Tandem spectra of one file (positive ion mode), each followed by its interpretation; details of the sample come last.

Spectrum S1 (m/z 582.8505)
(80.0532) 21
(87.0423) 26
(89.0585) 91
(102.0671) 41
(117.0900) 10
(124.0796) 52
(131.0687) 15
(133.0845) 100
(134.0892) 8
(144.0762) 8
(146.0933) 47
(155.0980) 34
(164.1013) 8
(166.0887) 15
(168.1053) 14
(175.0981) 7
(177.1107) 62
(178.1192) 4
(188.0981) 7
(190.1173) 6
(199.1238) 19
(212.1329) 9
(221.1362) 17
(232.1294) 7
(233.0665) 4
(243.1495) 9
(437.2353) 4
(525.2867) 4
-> Small ions: 144.0762 C5H10N3O2+, 89.0585 C4H9O2+. Commonly read as 89.0585 (polyethylene glycol unit), though other structures fit. Retention 259 s.

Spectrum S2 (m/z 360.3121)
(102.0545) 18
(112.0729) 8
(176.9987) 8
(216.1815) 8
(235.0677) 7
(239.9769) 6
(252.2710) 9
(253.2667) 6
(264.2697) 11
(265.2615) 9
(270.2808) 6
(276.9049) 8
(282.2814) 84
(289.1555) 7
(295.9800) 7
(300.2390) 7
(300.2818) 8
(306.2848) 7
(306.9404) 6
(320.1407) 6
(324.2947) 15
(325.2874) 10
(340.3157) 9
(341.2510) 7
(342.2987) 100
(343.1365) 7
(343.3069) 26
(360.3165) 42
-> Ion C20H42NO4+, likely [M+H]+ of C20H41NO4; structure open. Retention 352 s.
Peaks:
- m/z 342.2987 C20H40NO3+ (H2O lost)
- m/z 264.2697 C18H34N+ (C2H8O4 lost)
- m/z 102.0545 C4H8NO2+

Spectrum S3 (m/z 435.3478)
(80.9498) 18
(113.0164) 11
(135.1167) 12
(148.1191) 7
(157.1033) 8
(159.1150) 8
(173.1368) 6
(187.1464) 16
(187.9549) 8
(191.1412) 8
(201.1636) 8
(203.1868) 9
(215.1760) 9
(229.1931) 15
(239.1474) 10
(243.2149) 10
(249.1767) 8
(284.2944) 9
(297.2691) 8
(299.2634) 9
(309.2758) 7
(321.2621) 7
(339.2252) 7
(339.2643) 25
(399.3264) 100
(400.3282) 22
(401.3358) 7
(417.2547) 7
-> Tentative composition C27H47O4+. Retention 407 s.

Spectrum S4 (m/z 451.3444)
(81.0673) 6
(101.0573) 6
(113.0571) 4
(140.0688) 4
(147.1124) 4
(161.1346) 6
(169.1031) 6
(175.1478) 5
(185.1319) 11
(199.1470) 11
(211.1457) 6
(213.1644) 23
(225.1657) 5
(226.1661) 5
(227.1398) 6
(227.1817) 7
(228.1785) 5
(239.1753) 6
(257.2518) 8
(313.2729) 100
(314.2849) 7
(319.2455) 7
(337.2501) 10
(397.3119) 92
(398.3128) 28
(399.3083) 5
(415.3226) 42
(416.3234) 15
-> Ion C27H47O5+, likely [M+H]+ of C27H46O5; structure open. Class: Steroids and steroid derivatives. Retention 350 s.
Peaks:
- m/z 415.3226 C27H43O3+ (2 H2O lost)
- m/z 399.3083 C23H43O5+ (C4H4 lost)
- m/z 397.3119 C27H41O2+ (3 H2O lost)
- m/z 337.2501 C24H33O+
- m/z 319.2455 C17H35O5+
- m/z 313.2729 C19H37O3+
- m/z 213.1644 C16H21+
- m/z 199.1470 C15H19+
- m/z 185.1319 C14H17+
- m/z 175.1478 C13H19+

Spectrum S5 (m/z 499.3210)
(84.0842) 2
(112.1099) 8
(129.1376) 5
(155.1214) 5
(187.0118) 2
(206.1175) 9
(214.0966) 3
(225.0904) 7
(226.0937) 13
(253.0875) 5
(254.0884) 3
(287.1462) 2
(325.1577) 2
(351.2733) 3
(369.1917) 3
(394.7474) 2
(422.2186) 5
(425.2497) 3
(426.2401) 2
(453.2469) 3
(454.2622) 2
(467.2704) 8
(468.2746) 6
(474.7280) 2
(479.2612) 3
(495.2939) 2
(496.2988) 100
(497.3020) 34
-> Ranked ion formulas (unconfirmed): C26H47N2O5S+ (69% of fragment height). Retention 143 s.

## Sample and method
Sample origin: Homo sapiens
Acquired on: impact
Method: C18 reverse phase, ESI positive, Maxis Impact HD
Clinical group: healthy
Material: feces
Time: day 2
Extract: ethanol-water (9:1)
Study: Malawi Legume Study
